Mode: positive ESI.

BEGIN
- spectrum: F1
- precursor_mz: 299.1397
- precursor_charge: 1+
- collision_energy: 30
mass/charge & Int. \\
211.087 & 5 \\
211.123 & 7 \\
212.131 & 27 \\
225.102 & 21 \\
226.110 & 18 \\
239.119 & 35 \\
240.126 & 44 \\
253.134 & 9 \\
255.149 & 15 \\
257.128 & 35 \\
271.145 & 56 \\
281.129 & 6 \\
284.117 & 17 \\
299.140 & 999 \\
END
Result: The ion is C17H19N2O3+. This scan alone may not settle the call. RT = 93 s.
Peaks:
m/z 211.087 C13H11N2O+ (C4H8O2 lost)
m/z 211.123 C14H15N2+ (C3H4O3 lost)
m/z 212.131 C14H16N2+•
m/z 225.102 C14H13N2O+ (C3H6O2 lost)
m/z 226.110 C14H14N2O+•
m/z 239.119 C15H15N2O+ (C2H4O2 lost)
m/z 240.126 C15H16N2O+•
m/z 253.134 C16H17N2O+ (CH2O2 lost)
m/z 255.149 C16H19N2O+ (CO2 lost)
m/z 257.128 C15H17N2O2+ (C2H2O lost)
m/z 271.145 C16H19N2O2+ (CO lost)
m/z 281.129 C17H17N2O2+ (H2O lost)
m/z 299.140 C17H19N2O3+ (precursor)

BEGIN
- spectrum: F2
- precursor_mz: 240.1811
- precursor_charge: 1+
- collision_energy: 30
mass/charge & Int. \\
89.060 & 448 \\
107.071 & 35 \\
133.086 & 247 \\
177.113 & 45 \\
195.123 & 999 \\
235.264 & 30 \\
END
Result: [M+NH4]+ of C10H22O5, probably 3,6,9,12-Tetraoxatetradecan-1-ol, CCOCCOCCOCCOCCO. Likely class: Organooxygen compounds. RT = 98 s.
Structure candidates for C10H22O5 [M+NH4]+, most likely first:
3,6,9,12-Tetraoxatetradecan-1-ol, CCOCCOCCOCCOCCO: 0.72
none of these: 0.28
Peaks:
m/z 89.060 C4H9O2+
m/z 177.113 C8H17O4+ (C2H9NO lost)
m/z 195.123 C8H19O5+ (C2H7N lost)

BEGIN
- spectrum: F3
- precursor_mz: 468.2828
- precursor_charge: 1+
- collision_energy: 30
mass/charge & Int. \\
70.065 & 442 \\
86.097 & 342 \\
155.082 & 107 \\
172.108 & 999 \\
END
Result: Tentative composition C22H38N5O6+. RT = 95 s.
Peaks:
m/z 70.065 C4H8N+
m/z 86.097 C5H12N+
m/z 155.082 C7H11N2O2+
m/z 172.108 C7H14N3O2+

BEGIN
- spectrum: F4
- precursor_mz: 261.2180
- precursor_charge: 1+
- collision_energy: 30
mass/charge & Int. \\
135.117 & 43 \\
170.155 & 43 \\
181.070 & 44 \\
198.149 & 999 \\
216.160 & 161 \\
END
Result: Ion C13H29N2O3+, likely [M+NH4]+ of C13H25NO3; structure open. RT = 90 s.
Structure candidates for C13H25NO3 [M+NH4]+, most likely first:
CN(C)C(=O)CCCCCCCCCC(=O)O (in silico): 0.17
11-(ethylamino)-11-oxoundecanoic acid, CCNC(=O)CCCCCCCCCC(=O)O: 0.05
none of these: 0.78
Peaks:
m/z 135.117 C10H15+
m/z 170.155 C10H20NO+ (C3H9NO2 lost)
m/z 198.149 C11H20NO2+ (C2H9NO lost)
m/z 216.160 C11H22NO3+ (C2H7N lost)

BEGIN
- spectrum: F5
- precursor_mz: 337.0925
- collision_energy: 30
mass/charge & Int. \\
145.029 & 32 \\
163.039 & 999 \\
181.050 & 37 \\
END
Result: Ion C16H17O8+, likely [M+H]+ of C16H16O8; structure open. Likely class: Cinnamic acids and derivatives. RT = 82 s.
Structure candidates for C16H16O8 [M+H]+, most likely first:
Dactylifric acid, O=C(C=Cc1ccc(O)c(O)c1)OC1C=C(C(=O)O)CC(O)C1O: 0.14
3-Caffeoylquinic acid lactone, O=C(C=Cc1ccc(O)c(O)c1)OC1CC2(O)CC(OC2=O)C1O: 0.09
4-o-caffeoylshikimic acid, O=C(C=Cc1ccc(O)c(O)c1)OC1C(O)C=C(C(=O)O)CC1O: 0.07
O=C(C=Cc1ccc(O)c(O)c1)OC12CC(O)C(O)C(C1)OC2=O: 0.05
none of these: 0.65
Peaks:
m/z 163.039 C9H7O3+

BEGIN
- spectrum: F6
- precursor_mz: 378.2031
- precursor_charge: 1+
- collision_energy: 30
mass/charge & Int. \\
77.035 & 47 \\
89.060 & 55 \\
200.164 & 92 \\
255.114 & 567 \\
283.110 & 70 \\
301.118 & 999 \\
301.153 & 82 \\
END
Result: Tentative composition C19H28N3O5+. RT = 94 s.
Peaks:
m/z 200.164 C11H22NO2+
m/z 301.118 C16H17N2O4+ (C3H11NO lost)

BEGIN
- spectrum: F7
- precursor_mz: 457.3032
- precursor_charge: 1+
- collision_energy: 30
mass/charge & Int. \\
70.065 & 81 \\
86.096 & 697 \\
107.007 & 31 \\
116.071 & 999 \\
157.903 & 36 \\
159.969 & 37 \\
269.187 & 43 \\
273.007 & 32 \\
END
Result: The ion is C22H41N4O6+. This scan alone may not settle the call. RT = 89 s.
Structure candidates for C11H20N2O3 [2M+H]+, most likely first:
H-Ile-Pro-OH, CCC(C)C(N)C(=O)N1CCCC1C(=O)O: 0.25
Leucylproline, CC(C)CC(N)C(=O)N1CCCC1C(=O)O: 0.11
none of these: 0.64
Peaks:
m/z 70.065 C4H8N+
m/z 86.096 C5H12N+
m/z 116.071 C5H10NO2+
m/z 269.187 C14H25N2O3+

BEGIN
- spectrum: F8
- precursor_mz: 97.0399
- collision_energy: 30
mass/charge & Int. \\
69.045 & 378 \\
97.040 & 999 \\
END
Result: Ion C4H5N2O+, likely [M+H]+ of C4H4N2O; structure open. This scan alone may not settle the call. RT = 94 s.
Structure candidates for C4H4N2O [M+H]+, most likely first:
Pyrimidone, Oc1ncccn1: 0.14
2-Hydroxypyrazine, O=c1cncc[nH]1: 0.03
none of these: 0.83
Peaks:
m/z 69.045 C3H5N2+ (CO lost)
m/z 97.040 C4H5N2O+ (precursor)

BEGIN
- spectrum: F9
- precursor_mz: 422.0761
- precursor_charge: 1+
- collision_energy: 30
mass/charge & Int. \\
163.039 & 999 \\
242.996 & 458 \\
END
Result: Ion C15H20NO11S+, likely [M+NH4]+ of C15H16O11S; structure open. This scan alone may not settle the call. RT = 86 s.
Peaks:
m/z 163.039 C9H7O3+
m/z 242.996 C9H7O6S+

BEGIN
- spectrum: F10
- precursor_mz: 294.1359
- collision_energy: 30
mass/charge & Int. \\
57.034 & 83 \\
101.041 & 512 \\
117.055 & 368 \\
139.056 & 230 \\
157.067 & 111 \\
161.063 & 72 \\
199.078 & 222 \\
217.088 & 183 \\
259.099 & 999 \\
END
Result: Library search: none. Formula: undetermined. Losses from the precursor: H2O + NH3 to 259.099. Fragments with one fitting formula: 117.055 C5H9O3+, 57.034 C3H5O+. RT = 86 s

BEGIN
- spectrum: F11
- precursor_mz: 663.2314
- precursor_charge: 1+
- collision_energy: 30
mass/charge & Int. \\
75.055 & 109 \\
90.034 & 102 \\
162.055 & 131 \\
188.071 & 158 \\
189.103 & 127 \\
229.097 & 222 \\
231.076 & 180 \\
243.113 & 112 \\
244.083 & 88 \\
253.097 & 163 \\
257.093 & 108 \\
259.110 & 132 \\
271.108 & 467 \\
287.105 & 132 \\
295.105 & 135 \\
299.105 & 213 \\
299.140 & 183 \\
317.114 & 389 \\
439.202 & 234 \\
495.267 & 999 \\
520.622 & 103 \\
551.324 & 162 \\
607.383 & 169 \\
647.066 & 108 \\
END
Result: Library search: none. Formula: undetermined. Fragments with one fitting formula: 90.034 C6H4N+, 75.055 C2H7N2O+. RT = 86 s

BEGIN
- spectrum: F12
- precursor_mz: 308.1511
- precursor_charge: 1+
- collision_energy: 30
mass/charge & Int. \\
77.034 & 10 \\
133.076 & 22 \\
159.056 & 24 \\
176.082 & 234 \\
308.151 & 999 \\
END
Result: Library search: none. Ranked ion formulas (unconfirmed): C17H18N5O+ 0.27. Fragments with one fitting formula: 133.076 C8H9N2+. RT = 84 s

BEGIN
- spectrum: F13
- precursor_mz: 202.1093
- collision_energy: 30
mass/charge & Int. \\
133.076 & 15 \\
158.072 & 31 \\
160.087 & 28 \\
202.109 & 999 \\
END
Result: Ion C10H12N5+, likely [M+H]+ of C10H11N5; structure open. RT = 85 s.
Structure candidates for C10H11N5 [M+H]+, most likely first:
2-N-(3-methylphenyl)-1,3,5-triazine-2,4-diamine, Cc1cccc(Nc2ncnc(N)n2)c1: 0.24
2-N-(4-methylphenyl)-1,3,5-triazine-2,4-diamine, Cc1ccc(Nc2ncnc(N)n2)cc1: 0.12
5-(5-amino-2-methyl-3-pyridinyl)pyrimidin-2-amine, Cc1ncc(N)cc1-c1cnc(N)nc1: 0.06
none of these: 0.58
Peaks:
m/z 133.076 C8H9N2+ (C2H3N3 lost)
m/z 158.072 C9H8N3+ (CH4N2 lost)
m/z 160.087 C9H10N3+ (CH2N2 lost)
m/z 202.109 C10H12N5+ (precursor)

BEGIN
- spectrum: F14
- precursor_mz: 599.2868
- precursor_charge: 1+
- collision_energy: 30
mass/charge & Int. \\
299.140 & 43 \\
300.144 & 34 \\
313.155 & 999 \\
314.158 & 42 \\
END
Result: Tentatively C=CC1=C(C)C(=Cc2[nH]c(Cc3[nH]c(C=C4NC(=O)C(C=C)=C4C)c(C)c3CCC(=O)OC)c(CCC(=O)O)c2C)NC1=O or a related isomer (C34H38N4O6, [M+H]+). Likely class: Tetrapyrroles and derivatives. RT = 91 s.
Structure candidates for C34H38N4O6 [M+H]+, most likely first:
C=CC1=C(C)C(=Cc2[nH]c(Cc3[nH]c(C=C4NC(=O)C(C)=C4C=C)c(C)c3CCC(=O)O)c(CCC(=O)OC)c2C)NC1=O: 0.21
C=CC1=C(C)C(=Cc2[nH]c(Cc3[nH]c(C=C4NC(=O)C(C)=C4C=C)c(C)c3CCC(=O)OC)c(CCC(=O)O)c2C)NC1=O: 0.07
C=CC1=C(C)C(=O)NC1=Cc1[nH]c(Cc2[nH]c(C=C3NC(=O)C(C)=C3C=C)c(C)c2CCC(=O)OC)c(CCC(=O)O)c1C: 0.07
COc1cc(-c2ccc(N(C)CCN(C)c3ccc(-c4cc(OC)c(C(C)=O)c(OC)c4)nc3)cn2)cc(OC)c1C(C)=O: 0.06
C=CC1=C(C)C(=Cc2[nH]c(Cc3[nH]c(C=C4NC(=O)C(C=C)=C4C)c(C)c3CCC(=O)OC)c(CCC(=O)O)c2C)NC1=O: 0.04
none of these: 0.55
Peaks:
m/z 299.140 C17H19N2O3+
m/z 313.155 C18H21N2O3+

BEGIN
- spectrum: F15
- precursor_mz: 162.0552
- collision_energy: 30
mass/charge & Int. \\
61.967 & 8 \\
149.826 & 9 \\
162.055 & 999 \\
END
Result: The ion is C9H8NO2+. May be an in-source fragment. RT = 85 s

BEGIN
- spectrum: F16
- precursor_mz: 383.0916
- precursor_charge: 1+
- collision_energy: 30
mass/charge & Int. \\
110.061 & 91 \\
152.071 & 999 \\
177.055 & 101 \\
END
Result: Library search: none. Ranked ion formulas (unconfirmed): C16H19N2O7S+ 0.85. The first would be C16H18N2O7S as [M+H]+. If C16H19N2O7S+: peaks explained: 177.055 C10H9O3+, 152.071 C8H10NO2+, 110.061 C6H8NO+. RT = 91 s

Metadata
Species: Homo sapiens
Mass spectrometer: Thermo Q Exactive Plus Orbitrap
This injection: material: jejunum lumen supernatant; time: time point 9; method: HILIC, positive mode; factor: Time point 9
Title: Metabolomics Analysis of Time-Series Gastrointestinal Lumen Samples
